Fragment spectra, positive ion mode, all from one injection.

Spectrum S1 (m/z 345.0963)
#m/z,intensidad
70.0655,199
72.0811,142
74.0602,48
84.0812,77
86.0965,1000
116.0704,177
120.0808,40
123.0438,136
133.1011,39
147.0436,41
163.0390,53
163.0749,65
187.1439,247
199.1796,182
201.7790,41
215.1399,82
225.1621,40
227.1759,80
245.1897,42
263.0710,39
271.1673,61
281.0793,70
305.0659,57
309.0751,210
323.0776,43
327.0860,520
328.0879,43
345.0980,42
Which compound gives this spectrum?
Losses from the precursor: H2O to 327.0860, 2 H2O to 309.0751. By mass alone: 116.0704 C5H10NO2+, 86.0965 C5H12N+, 84.0812 C5H10N+, 72.0811 C4H10N+, 70.0655 C4H8N+. Tentative formulas, best first: C10H21N2O9S+ (score 0.14, explains 78%). Eluted at 2.2 min.

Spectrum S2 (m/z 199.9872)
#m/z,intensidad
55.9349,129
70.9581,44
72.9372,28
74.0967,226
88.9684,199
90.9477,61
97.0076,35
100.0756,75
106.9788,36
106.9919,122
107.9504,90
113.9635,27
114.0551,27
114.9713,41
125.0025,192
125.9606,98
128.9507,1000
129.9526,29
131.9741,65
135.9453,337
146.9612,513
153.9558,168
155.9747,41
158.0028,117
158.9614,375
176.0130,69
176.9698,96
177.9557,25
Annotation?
Reads as inorganic or metal-containing ion. Eluted at 2.2 min.

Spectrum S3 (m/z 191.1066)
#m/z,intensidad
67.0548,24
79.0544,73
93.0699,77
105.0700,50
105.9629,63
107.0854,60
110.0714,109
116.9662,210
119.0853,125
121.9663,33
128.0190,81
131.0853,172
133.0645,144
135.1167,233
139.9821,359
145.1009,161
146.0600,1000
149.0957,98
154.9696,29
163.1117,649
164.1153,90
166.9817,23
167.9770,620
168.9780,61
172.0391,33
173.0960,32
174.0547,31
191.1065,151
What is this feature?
Losses from the precursor: CO to 163.1117, CH2O2 to 145.1009, C2H4O2 to 131.0853. Fragment formulas: 163.1117 C11H15O+, 135.1167 C10H15+. Ion formula C12H15O2+; adduct and structure open. Some main peaks are unassigned, so the spectrum may be mixed. Eluted at 2.2 min.

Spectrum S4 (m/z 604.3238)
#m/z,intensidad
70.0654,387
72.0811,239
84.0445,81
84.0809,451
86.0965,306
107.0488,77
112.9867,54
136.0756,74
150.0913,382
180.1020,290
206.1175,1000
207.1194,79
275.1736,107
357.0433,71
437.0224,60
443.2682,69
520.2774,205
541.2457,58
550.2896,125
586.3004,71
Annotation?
Tentative composition C34H47NNaO7+. This ion alone may not settle the call. Eluted at 2.2 min.

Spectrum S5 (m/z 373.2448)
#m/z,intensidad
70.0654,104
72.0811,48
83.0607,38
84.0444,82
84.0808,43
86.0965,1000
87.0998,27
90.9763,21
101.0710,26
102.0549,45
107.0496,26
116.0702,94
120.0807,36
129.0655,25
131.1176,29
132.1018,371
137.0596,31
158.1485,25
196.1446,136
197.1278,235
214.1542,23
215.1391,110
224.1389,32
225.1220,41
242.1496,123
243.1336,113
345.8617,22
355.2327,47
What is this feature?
Main product ions: 197.1278 C10H17N2O2+, 196.1446 C10H18N3O+, 132.1018 C6H14NO2+, 86.0965 C5H12N+. Tentatively Gln-Leu-Ile, CCC(C)C(NC(=O)C(CC(C)C)NC(=O)C(N)CCC(N)=O)C(=O)O or a related isomer (C17H32N4O5, [M+H]+). Class: Carboxylic acids and derivatives. Eluted at 2.2 min.

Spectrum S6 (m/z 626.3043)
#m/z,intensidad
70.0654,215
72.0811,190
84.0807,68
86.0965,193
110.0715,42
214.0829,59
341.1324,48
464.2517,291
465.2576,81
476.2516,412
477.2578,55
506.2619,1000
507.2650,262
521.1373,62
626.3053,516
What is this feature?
Losses from the precursor: C6H10O5 to 464.2517. By mass alone: 86.0965 C5H12N+, 84.0807 C5H10N+, 72.0811 C4H10N+, 70.0654 C4H8N+. Tentative formulas, best first: C27H48NO15+ (score 0.08, explains 92%). Eluted at 2.2 min.

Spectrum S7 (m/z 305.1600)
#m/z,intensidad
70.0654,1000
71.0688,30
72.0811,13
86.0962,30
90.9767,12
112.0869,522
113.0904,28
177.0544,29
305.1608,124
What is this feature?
Peaks explained: 112.0869 C5H10N3+, 70.0654 C4H8N+. Tentative composition C15H21N4O3+. Eluted at 2.2 min.
Structure candidates for C15H20N4O3 [M+H]+, most likely first: COc1cc(C=CC(=O)NC2CCCN2C(=N)N)ccc1O (in silico) 13%; other 87%

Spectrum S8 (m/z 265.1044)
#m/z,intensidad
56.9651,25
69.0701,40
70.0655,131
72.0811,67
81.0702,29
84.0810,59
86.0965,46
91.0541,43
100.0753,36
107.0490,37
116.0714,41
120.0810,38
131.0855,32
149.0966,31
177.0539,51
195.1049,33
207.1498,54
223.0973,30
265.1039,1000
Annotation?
By mass alone: 91.0541 C7H7+, 86.0965 C5H12N+, 84.0810 C5H10N+, 72.0811 C4H10N+, 70.0655 C4H8N+. Eluted at 2.3 min.

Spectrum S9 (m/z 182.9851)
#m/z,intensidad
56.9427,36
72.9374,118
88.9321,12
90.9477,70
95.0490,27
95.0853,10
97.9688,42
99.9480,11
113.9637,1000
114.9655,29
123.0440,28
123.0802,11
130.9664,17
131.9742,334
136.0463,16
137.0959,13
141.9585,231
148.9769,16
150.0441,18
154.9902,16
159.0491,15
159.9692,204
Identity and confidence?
Reads as inorganic or metal-containing ion. Eluted at 2.3 min.

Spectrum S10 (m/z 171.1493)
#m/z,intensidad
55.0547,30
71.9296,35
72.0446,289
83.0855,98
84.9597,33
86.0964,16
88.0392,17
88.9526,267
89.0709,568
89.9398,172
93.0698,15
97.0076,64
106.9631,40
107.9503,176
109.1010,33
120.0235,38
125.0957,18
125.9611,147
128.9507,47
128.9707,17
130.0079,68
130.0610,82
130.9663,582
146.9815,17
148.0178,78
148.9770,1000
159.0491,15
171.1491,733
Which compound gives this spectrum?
Fragment formulas: 89.0709 C3H9N2O+, 83.0855 C6H11+, 72.0446 C3H6NO+. Tentative composition C9H19N2O+. Some main peaks are unassigned, so the spectrum may be mixed. Eluted at 2.3 min.

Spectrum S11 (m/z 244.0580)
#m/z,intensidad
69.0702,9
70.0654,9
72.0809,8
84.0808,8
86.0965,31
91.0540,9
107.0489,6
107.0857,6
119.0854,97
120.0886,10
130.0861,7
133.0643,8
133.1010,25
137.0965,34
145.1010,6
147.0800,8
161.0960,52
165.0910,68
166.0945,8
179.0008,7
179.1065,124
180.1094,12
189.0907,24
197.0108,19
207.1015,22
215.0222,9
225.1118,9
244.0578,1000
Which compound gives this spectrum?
Tentative composition C11H11NNaO4+. This ion alone may not settle the call. Eluted at 2.3 min.

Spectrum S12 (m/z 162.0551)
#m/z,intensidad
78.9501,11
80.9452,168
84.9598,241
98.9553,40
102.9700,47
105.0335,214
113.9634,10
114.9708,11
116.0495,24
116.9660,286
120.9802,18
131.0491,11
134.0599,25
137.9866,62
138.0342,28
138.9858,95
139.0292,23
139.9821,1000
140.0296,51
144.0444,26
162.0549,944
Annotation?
Tentative composition C9H8NO2+. May be an in-source fragment. Some main peaks are unassigned, so the spectrum may be mixed. Eluted at 2.3 min.

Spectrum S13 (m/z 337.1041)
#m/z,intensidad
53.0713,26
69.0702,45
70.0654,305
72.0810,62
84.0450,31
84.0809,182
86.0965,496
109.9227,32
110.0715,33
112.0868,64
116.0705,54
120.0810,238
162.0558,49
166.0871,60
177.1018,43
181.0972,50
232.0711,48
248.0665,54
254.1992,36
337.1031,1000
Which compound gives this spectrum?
By mass alone: 120.0810 C8H10N+, 86.0965 C5H12N+, 84.0809 C5H10N+, 72.0810 C4H10N+, 70.0654 C4H8N+. Eluted at 2.3 min.

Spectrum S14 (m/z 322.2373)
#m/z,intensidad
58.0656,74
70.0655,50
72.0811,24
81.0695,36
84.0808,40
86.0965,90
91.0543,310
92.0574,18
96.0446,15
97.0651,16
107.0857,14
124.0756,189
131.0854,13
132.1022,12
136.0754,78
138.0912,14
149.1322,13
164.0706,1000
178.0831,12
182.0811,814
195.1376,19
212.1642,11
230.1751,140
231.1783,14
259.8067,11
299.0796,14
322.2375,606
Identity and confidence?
Fragment formulas: 182.0811 C9H12NO3+, 164.0706 C9H10NO2+, 91.0543 C7H7+. C19H32NO3+; most likely C19H32NO3 as [M]+. No structure assigned. Eluted at 2.3 min.
Structure candidates for C19H32NO3 [M]+, most likely first: C[N+](C)(CCCCCCCCC(O)C(=O)O)Cc1ccccc1 (in silico) 20%; other 80%

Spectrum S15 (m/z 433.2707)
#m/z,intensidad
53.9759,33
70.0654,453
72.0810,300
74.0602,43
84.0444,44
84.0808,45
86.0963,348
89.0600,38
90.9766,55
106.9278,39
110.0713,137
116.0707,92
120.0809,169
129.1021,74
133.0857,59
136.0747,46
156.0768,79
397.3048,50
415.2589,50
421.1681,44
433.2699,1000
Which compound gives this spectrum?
Losses from the precursor: H2O to 415.2589. By mass alone: 120.0809 C8H10N+, 116.0707 C5H10NO2+, 86.0963 C5H12N+, 72.0810 C4H10N+, 70.0654 C4H8N+. Eluted at 2.3 min.

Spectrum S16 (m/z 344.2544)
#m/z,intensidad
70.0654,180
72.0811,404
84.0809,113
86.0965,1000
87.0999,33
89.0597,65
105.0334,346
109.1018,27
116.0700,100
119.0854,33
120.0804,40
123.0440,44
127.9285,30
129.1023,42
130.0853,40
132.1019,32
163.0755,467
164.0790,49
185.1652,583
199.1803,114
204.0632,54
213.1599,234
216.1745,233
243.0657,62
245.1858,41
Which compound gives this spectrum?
Peaks explained: 185.1652 C10H21N2O+, 163.0755 C10H11O2+, 86.0965 C5H12N+, 72.0811 C4H10N+. Tentatively Val-Leu-Ile, CCC(C)C(NC(=O)C(CC(C)C)NC(=O)C(N)C(C)C)C(=O)O or a related isomer (C17H33N3O4, [M+H]+). Eluted at 2.3 min.
Structure candidates for C17H33N3O4 [M+H]+, most likely first: Val-Ile-Ile, CCC(C)C(NC(=O)C(NC(=O)C(N)C(C)C)C(C)CC)C(=O)O 6%; Val-Ile-Leu, CCC(C)C(NC(=O)C(N)C(C)C)C(=O)NC(CC(C)C)C(=O)O 4%; Val-Leu-Ile, CCC(C)C(NC(=O)C(CC(C)C)NC(=O)C(N)C(C)C)C(=O)O 3%; other 87%

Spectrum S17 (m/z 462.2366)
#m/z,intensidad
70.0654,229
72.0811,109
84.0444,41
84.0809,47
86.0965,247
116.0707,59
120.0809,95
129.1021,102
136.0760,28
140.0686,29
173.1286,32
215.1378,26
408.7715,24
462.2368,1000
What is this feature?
C25H33N3NaO4+; most likely C25H33N3O4 as [M+Na]+. No structure assigned. This ion alone may not settle the call. Eluted at 2.3 min.

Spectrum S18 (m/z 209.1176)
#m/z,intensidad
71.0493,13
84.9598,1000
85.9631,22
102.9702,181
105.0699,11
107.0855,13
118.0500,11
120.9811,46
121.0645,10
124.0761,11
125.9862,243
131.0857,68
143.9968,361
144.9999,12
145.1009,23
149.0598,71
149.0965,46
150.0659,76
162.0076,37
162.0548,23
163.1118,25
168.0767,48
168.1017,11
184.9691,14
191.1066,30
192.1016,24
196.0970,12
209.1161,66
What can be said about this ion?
Ion formula C12H17O3+; adduct and structure open. This scan alone may not settle the call. Some main peaks are unassigned, so the spectrum may be mixed. Eluted at 2.4 min.

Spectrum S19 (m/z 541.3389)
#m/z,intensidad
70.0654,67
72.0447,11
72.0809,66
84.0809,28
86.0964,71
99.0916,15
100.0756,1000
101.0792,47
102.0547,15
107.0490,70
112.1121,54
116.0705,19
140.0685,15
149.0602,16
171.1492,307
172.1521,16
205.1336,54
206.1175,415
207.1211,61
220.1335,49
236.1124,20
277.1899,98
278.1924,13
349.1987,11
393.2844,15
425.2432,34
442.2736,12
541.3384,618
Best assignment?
Assigned ions: 206.1175 C12H16NO2+, 171.1492 C9H19N2O+, 100.0756 C5H10NO+. C30H45N4O5+; most likely C30H44N4O5 as [M+H]+. No structure assigned. Class: Phenols. Eluted at 2.4 min.
Structure candidates for C30H44N4O5 [M+H]+, most likely first: CC(=O)NCCCNCCCCN(CCCNC(=O)CCc1ccc(O)cc1)C(=O)CCc1ccc(O)cc1 (in silico) 20%; other 80%

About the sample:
Sample origin: Mus musculus
Mass spectrometer: Q Exactive
Material: feces
Strain: C57BL/6N
Method: C18 UHPLC, Q Exactive, positive mode
Project: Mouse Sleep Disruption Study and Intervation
Tags: Sleep Disruption
Repository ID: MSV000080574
